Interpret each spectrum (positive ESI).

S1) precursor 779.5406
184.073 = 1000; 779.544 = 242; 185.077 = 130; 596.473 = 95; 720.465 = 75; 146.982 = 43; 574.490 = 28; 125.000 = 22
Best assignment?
Probably PC 36:6, C44H76NO8P, as [M+H]+. What was isolated is the M+1 isotope of that ion. Confidence 0.86. tR 8.2 min.

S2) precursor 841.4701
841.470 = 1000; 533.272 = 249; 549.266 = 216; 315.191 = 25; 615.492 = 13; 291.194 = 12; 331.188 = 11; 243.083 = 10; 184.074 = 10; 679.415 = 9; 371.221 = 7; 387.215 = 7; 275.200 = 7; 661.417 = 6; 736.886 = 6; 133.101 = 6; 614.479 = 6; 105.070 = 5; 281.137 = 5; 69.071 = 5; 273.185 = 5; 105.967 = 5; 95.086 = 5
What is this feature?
Fragments: 549.266 C27H42NaO10+, 533.272 C27H42NaO9+. Tentative composition C45H70NaO13+. Confidence 0.66. tR 8.3 min.

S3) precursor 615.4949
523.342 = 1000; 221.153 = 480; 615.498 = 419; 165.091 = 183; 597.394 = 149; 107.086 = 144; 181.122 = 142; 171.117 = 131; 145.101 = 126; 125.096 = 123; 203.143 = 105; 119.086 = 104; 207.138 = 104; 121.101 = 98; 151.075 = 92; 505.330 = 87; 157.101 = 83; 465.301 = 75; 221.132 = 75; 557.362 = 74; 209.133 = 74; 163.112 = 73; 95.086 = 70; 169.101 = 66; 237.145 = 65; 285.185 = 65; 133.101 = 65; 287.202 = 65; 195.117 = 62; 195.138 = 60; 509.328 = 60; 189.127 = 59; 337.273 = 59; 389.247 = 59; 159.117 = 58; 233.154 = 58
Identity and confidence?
Tentative composition C39H67O5+. A better scan would help confirm this. Confidence 0.75. tR 7.3 min.

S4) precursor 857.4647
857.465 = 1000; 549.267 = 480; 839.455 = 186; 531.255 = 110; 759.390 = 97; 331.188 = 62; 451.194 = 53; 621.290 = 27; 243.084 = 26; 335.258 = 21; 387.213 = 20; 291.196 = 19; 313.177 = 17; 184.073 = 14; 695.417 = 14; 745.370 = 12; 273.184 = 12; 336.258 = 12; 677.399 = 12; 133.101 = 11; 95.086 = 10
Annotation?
Precursor loses H2O to 839.455. Assigned ions: 839.455 C45H68NaO13+, 549.267 C27H42NaO10+, 531.255 C27H40NaO9+. Tentative composition C45H70NaO14+. Confidence 0.61. tR 8.2 min.

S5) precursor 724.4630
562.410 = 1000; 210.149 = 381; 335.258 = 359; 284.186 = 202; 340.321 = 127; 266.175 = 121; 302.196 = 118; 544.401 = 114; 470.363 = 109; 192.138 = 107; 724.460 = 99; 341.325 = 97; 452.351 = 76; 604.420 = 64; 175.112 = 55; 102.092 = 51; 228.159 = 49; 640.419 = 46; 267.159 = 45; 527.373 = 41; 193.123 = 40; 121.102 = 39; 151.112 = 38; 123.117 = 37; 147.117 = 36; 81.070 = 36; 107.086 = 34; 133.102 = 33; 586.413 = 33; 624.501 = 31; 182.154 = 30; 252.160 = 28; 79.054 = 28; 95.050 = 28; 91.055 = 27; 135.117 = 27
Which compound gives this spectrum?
Precursor loses C6H10O5 to 562.410, C6H12O6 to 544.401. Assigned ions: 562.410 C33H56NO6+, 340.321 C21H42NO2+, 335.258 C21H35O3+, 284.186 C15H26NO4+, 266.175 C15H24NO3+, 210.149 C12H20NO2+. Tentative composition C39H66NO11+. Confidence 0.60. tR 7.3 min.

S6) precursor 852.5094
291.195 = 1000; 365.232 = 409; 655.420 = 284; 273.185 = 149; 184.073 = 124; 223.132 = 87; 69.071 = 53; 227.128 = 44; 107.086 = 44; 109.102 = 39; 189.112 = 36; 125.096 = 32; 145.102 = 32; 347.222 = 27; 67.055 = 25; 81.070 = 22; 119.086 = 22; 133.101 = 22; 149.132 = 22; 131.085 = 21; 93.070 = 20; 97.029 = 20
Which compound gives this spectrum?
Main product ions: 655.420 C39H59O8+, 365.232 C21H33O5+, 291.195 C18H27O3+. Likely formula C45H70O14 ([M+NH4]+, ion C45H74NO14+). Confidence 0.89. tR 8.1 min.

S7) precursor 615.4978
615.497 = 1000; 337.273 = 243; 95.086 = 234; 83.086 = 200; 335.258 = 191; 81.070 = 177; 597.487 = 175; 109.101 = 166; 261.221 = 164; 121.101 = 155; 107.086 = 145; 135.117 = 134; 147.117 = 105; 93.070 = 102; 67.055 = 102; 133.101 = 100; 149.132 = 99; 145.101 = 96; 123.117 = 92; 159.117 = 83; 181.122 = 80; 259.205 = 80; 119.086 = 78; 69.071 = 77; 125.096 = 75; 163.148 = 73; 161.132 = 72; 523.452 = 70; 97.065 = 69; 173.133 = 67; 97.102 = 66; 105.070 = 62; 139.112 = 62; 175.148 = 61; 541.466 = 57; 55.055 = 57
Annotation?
Precursor loses H2O to 597.487. The ion is C39H67O5+. Class: Glycerolipids. A better scan would help confirm this. Confidence 0.94. tR 8.4 min.

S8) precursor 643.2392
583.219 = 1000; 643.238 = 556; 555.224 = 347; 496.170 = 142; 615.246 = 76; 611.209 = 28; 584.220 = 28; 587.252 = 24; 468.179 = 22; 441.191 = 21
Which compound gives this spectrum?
Precursor loses C2H4O2 to 583.219. Peaks explained: 615.246 C33H35N4O8+, 583.219 C32H31N4O7+, 555.224 C31H31N4O6+. Likely formula C34H34N4O9 ([M+H]+, ion C34H35N4O9+). Confidence 0.84. tR 8.2 min.

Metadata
Sample origin: Albizia julibrissin
Instrument: Orbitrap Fusion
Study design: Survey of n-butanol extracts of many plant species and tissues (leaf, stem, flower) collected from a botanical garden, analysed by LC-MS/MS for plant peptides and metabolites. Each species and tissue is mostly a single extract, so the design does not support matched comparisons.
Setting: botanical garden, adult live plants
Material: leaf
Study: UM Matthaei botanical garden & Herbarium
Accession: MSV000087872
